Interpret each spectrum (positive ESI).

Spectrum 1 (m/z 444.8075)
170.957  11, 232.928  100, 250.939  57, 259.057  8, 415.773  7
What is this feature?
Reads as inorganic or metal-containing ion. Retention time: 778 s.

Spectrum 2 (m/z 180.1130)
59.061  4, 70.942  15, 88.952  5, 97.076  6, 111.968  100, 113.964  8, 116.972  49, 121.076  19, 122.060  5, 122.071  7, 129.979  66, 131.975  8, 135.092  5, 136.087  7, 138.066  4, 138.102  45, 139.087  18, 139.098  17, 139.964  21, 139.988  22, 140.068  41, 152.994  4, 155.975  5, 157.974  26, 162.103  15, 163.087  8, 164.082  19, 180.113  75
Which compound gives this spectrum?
Tentative composition C9H14N3O+. This ion alone may not settle the call. Some main peaks are unassigned, so the spectrum may be mixed. Retention time: 584 s.

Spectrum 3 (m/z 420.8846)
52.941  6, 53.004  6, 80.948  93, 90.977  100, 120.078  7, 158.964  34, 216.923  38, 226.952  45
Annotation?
Reads as inorganic or metal-containing ion. Retention time: 570 s.

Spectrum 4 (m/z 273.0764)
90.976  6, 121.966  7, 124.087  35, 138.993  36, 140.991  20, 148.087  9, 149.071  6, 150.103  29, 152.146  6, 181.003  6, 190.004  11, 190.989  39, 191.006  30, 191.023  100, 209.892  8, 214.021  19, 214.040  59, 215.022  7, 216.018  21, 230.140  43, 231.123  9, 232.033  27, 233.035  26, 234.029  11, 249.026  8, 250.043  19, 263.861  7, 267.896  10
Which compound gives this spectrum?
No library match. Formula: undetermined. Retention time: 768 s.

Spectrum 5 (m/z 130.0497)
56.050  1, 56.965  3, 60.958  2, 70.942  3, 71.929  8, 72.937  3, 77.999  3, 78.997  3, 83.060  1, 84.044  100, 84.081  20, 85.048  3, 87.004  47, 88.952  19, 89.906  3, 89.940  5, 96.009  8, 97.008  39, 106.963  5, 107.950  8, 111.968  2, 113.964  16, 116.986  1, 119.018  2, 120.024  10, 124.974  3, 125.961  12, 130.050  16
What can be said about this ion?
Ion C5H8NO3+, likely [M+H]+ of C5H7NO3; structure open. Some main peaks are unassigned, so the spectrum may be mixed. Retention time: 21 s.

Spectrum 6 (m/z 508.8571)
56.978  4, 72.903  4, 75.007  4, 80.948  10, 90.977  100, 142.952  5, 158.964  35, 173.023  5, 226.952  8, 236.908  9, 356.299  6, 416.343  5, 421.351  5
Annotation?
Reads as inorganic or metal-containing ion. Retention time: 533 s.

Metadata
Organism: Homo sapiens
Instrument: Q Exactive
Study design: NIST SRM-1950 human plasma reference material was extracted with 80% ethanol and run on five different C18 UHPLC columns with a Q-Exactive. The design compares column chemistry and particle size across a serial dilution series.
Material: serum (NIST SRM 1950)
Extract: 80% ethanol
Method: Kinetex 2.6 um C18
Dose: dilution factor 125
Project: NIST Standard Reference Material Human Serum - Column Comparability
Keywords: GNPS, NIST, Serum, Chromatography
Accession: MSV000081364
